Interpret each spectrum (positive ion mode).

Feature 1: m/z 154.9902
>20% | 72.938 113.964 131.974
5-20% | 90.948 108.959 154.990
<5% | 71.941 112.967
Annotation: Reads as inorganic or metal-containing ion. Eluted at 8.4 min.

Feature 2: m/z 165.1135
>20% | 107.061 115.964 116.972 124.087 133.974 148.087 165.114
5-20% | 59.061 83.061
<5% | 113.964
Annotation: Tentative composition C8H13N4+. Much of the strong signal is not assigned to this ion. Eluted at 8.4 min.

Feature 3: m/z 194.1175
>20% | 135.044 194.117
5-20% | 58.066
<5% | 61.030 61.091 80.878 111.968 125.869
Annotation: Tentatively (4-carboxyphenyl)methyl-trimethylazanium, C[N+](C)(C)Cc1ccc(C(=O)O)cc1 (C11H16NO2, [M]+). Eluted at 8.4 min.
Ranked candidates for C11H16NO2 [M]+: 0.58 (4-carboxyphenyl)methyl-trimethylazanium, C[N+](C)(C)Cc1ccc(C(=O)O)cc1; 0.06 (3-carboxyphenyl)methyl-trimethylazanium, C[N+](C)(C)Cc1cccc(C(=O)O)c1; 0.36 none of these
Fragment ions: 194.117 precursor; 135.044 C8H7O2+ (C3H9N lost); 58.066 C3H8N+ (C8H8O2 lost)

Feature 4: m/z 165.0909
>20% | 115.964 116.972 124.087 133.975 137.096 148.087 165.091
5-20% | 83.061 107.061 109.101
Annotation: Tentative composition C10H13O2+. Eluted at 8.4 min.

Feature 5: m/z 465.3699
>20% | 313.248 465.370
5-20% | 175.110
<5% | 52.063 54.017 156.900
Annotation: Tentative composition C30H50NaO2+. Eluted at 8.5 min.

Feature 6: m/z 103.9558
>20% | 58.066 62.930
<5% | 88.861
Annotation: Reads as inorganic or metal-containing ion. A better scan would help confirm this. Eluted at 8.6 min.

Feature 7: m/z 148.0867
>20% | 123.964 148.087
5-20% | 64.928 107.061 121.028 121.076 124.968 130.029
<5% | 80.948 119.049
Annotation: Tentative composition C8H10N3+. Eluted at 8.6 min.

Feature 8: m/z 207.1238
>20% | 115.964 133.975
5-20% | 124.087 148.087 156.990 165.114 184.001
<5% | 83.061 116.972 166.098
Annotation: Ion formula C10H15N4O+; adduct and structure open. A better scan would help confirm this. Much of the strong signal is not assigned to this ion. Eluted at 8.7 min.

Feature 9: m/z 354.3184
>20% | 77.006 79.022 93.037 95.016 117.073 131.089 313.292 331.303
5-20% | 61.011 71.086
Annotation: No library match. No confident formula. Eluted at 8.7 min.

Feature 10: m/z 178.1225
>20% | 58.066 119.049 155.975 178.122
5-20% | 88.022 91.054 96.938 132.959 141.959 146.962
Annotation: Ion formula C11H16NO+; adduct and structure open. Eluted at 8.7 min.

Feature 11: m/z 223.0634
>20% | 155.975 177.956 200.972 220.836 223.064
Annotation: Reads as metal adduct ion. Eluted at 8.8 min.

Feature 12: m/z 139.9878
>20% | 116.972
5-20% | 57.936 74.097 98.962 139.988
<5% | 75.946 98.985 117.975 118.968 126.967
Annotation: Reads as nickel adduct ion (NiC4H6N2+). Eluted at 8.8 min.

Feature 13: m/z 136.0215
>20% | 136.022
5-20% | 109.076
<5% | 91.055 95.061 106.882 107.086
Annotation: Tentative composition C7H6NS+. Eluted at 8.9 min.

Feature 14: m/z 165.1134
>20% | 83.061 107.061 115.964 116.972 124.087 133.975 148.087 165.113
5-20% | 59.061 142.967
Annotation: Tentative composition C8H13N4+. Eluted at 8.9 min.
Fragment ions: 165.113 precursor; 148.087 C8H10N3+ (NH3 lost); 124.087 C6H10N3+ (C2H3N lost); 107.061 C6H7N2+ (C2H6N2 lost); 83.061 C4H7N2+ (C4H6N2 lost); 59.061 C2H7N2+ (C6H6N2 lost)

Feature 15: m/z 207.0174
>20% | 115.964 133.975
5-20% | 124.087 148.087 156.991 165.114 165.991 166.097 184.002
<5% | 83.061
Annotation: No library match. No confident formula. Eluted at 8.9 min.

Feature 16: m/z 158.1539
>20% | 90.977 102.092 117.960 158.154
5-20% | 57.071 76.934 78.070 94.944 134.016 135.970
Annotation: Ion C9H20NO+, likely [M+H]+ of C9H19NO; structure open. Eluted at 8.9 min.

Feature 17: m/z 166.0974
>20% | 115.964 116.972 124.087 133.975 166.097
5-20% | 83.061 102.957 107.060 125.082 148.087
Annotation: Ion formula C8H12N3O+; adduct and structure open. A better scan would help confirm this. Eluted at 8.9 min.

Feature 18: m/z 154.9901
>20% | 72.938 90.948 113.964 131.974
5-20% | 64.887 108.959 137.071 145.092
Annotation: Reads as inorganic or metal-containing ion. Eluted at 9.0 min.

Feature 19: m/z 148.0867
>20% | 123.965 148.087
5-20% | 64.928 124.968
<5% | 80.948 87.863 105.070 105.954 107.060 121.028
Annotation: Tentative composition C8H10N3+. Eluted at 9.1 min.

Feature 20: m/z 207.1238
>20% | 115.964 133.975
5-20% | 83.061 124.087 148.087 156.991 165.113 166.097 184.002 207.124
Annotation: Ion formula C10H15N4O+; adduct and structure open. A better scan would help confirm this. Much of the strong signal is not assigned to this ion. Eluted at 9.2 min.

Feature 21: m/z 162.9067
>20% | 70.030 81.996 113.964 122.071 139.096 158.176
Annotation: Reads as inorganic or metal-containing ion. A better scan would help confirm this. Eluted at 9.3 min.

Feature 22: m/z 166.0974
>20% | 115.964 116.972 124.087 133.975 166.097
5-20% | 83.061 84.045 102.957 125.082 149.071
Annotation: Ion formula C8H12N3O+; adduct and structure open. A better scan would help confirm this. Eluted at 9.4 min.

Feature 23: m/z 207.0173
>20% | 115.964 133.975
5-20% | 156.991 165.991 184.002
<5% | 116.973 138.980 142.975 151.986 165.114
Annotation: Reads as inorganic or metal-containing ion. A better scan would help confirm this. Eluted at 9.6 min.

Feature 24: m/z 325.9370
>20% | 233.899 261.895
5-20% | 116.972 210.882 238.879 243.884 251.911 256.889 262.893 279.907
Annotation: Reads as inorganic or metal-containing ion. Eluted at 9.6 min.

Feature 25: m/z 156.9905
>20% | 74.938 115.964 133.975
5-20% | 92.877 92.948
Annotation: Reads as inorganic or metal-containing ion. Eluted at 9.7 min.

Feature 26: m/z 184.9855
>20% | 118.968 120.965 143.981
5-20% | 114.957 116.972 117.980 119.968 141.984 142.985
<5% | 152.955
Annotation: Reads as inorganic or metal-containing ion. Eluted at 9.7 min.

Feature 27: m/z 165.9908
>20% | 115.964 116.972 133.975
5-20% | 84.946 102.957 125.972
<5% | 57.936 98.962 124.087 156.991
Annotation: Reads as inorganic or metal-containing ion. Eluted at 9.7 min.

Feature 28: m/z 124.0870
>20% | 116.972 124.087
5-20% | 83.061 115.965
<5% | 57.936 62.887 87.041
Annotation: Ion C6H10N3+, likely [M+H]+ of C6H9N3; structure open. Eluted at 9.8 min.

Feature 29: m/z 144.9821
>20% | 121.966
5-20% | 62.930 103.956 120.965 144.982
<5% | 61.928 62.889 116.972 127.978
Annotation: Reads as inorganic or metal-containing ion. Eluted at 10.2 min.

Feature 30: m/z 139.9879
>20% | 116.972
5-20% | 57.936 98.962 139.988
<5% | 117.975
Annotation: Reads as inorganic or metal-containing ion. Eluted at 10.4 min.

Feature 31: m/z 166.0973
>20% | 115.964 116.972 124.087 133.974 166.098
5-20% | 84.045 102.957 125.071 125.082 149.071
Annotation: Ion formula C8H12N3O+; adduct and structure open. A better scan would help confirm this. Eluted at 11.7 min.

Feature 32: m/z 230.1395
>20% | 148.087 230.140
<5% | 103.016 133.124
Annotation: Tentative composition C12H16N5+. Eluted at 11.7 min.
Fragment ions: 230.140 precursor; 148.087 C8H10N3+ (C4H6N2 lost)

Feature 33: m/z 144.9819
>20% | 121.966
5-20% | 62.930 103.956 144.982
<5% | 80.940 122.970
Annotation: Reads as inorganic or metal-containing ion. Eluted at 11.8 min.

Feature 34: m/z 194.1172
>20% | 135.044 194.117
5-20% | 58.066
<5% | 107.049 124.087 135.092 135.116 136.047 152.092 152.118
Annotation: Tentatively (4-carboxyphenyl)methyl-trimethylazanium, C[N+](C)(C)Cc1ccc(C(=O)O)cc1 (C11H16NO2, [M]+). Eluted at 11.8 min.
Ranked candidates for C11H16NO2 [M]+: 0.55 (4-carboxyphenyl)methyl-trimethylazanium, C[N+](C)(C)Cc1ccc(C(=O)O)cc1; 0.06 (3-carboxyphenyl)methyl-trimethylazanium, C[N+](C)(C)Cc1cccc(C(=O)O)c1; 0.39 none of these
Fragment ions: 194.117 precursor; 135.116 C10H15+ (CHNO2 lost); 135.044 C8H7O2+ (C3H9N lost); 107.049 C7H7O+ (C4H9NO lost); 58.066 C3H8N+ (C8H8O2 lost)

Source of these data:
Organism: Rattus norvegicus
Acquired on: Q Exactive
Study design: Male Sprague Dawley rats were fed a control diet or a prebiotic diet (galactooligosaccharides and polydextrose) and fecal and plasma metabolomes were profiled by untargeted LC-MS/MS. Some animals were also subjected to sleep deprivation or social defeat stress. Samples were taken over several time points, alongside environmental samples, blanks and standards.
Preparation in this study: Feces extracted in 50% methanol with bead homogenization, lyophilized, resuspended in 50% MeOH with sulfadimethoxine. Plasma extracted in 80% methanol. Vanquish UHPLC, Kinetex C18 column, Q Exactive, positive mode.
Treatment: prebiotic diet (GOS and polydextrose)
Extract: methanol-water methanol-water (1:1)
Latitude and longitude as deposited: 42.06 N, 87.67 W
Time: time point 2
Material: feces
Strain: Sprague Dawley
Method: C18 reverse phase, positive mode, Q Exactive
Title: ONR Primary - Stool and Plasma
Keywords: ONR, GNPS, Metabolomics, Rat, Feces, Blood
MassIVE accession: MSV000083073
